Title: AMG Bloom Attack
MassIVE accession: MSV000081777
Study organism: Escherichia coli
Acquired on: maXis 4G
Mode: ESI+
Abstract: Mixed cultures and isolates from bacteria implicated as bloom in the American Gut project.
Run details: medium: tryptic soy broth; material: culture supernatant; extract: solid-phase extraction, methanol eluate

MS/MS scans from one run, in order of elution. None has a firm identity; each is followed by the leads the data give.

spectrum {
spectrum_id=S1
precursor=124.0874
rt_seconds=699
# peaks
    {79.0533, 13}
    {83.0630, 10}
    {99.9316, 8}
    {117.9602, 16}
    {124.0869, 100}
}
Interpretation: Ion formula probably C6H10N3+.

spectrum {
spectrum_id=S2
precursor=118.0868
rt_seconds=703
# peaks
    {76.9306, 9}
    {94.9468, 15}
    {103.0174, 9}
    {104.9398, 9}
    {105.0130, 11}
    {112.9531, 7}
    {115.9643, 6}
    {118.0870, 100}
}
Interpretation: Ion formula probably C5H12NO2+.

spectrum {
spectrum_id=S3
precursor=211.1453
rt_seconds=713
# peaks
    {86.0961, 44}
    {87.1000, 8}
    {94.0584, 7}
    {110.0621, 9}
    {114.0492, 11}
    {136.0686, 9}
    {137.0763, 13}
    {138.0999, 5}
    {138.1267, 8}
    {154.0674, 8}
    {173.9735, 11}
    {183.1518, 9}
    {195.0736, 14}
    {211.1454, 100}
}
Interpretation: Composition C11H19N2O2+; not identified further. A better scan would help confirm this.

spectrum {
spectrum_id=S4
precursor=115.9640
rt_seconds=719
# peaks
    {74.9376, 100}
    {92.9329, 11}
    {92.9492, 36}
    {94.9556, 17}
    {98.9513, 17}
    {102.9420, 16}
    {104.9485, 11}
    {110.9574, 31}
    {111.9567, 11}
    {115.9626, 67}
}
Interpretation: Reads as inorganic or metal-containing ion.

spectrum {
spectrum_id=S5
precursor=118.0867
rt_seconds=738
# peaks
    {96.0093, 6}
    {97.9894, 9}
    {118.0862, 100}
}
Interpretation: Ion formula probably C5H12NO2+. A better scan would help confirm this.

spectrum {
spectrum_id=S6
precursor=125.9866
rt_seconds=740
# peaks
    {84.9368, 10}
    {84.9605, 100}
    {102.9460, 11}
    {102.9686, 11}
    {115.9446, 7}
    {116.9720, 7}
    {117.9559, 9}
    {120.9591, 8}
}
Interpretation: Reads as inorganic or metal-containing ion. A better scan would help confirm this.

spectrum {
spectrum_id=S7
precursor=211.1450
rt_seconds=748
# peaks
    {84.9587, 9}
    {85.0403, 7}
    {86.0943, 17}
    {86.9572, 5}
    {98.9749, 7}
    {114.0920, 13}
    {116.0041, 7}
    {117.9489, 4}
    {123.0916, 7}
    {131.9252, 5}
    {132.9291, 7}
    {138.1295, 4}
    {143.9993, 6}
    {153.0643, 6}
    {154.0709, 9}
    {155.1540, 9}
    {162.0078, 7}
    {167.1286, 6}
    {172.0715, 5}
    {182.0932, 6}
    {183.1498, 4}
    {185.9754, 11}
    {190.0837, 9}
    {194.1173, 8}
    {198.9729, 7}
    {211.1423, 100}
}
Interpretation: Ion formula probably C11H19N2O2+.

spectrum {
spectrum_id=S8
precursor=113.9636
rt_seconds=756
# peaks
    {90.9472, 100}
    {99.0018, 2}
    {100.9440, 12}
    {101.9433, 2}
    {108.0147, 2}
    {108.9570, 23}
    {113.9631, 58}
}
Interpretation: Reads as inorganic or metal-containing ion.

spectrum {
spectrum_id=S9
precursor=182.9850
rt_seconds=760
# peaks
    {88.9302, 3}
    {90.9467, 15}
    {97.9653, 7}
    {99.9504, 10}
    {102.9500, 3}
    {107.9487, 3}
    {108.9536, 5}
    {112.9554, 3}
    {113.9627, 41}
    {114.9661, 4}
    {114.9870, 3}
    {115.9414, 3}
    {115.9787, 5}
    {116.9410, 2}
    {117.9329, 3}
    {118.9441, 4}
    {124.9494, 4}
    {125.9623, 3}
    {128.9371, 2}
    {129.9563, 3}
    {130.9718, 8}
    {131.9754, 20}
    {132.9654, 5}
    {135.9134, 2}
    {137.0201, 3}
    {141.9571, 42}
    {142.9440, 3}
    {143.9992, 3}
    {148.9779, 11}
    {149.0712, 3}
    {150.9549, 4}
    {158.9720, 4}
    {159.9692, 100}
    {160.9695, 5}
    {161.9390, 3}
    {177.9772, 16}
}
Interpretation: Reads as inorganic or metal-containing ion.

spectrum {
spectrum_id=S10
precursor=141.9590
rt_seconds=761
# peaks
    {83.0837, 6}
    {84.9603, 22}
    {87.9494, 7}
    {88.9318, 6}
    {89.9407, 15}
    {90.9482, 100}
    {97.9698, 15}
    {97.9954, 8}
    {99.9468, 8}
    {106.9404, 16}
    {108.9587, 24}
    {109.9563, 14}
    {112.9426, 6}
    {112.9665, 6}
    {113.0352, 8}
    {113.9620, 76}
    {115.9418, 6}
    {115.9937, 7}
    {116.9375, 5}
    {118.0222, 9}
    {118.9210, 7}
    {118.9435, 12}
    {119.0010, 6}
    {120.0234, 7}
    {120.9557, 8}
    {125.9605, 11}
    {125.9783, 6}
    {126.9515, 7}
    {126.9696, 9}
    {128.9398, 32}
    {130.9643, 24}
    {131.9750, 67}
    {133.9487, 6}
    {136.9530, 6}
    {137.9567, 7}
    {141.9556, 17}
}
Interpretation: Reads as inorganic or metal-containing ion.

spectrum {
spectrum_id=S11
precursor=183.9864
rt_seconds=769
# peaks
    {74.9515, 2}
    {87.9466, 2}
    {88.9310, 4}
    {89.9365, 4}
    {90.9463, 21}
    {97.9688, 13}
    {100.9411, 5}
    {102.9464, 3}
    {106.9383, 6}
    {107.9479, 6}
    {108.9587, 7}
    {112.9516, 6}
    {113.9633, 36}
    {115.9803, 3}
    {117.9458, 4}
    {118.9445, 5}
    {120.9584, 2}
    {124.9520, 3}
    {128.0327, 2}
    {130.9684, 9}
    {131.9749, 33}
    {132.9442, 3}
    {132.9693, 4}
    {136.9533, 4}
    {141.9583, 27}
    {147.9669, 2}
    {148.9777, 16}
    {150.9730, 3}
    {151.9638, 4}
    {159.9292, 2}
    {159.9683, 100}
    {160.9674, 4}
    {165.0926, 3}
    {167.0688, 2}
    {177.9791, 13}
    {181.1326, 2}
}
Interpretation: Reads as inorganic or metal-containing ion.

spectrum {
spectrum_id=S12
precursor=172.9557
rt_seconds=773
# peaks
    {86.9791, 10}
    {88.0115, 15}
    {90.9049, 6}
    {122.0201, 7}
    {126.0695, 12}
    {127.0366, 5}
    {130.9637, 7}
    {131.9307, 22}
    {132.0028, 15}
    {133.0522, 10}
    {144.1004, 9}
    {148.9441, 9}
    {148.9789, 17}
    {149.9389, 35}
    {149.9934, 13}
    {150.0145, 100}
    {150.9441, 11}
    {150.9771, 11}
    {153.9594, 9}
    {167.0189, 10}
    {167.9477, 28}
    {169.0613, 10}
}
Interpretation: Reads as inorganic or metal-containing ion. A better scan would help confirm this.

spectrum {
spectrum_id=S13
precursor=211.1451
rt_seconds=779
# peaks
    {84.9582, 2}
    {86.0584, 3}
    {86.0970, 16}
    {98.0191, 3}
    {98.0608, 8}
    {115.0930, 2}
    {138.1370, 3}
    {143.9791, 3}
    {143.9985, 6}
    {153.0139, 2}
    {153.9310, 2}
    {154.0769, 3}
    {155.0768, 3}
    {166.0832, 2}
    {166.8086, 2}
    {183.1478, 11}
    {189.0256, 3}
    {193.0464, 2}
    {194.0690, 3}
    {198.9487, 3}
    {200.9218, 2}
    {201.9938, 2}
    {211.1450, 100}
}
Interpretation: Ion formula probably C11H19N2O2+.
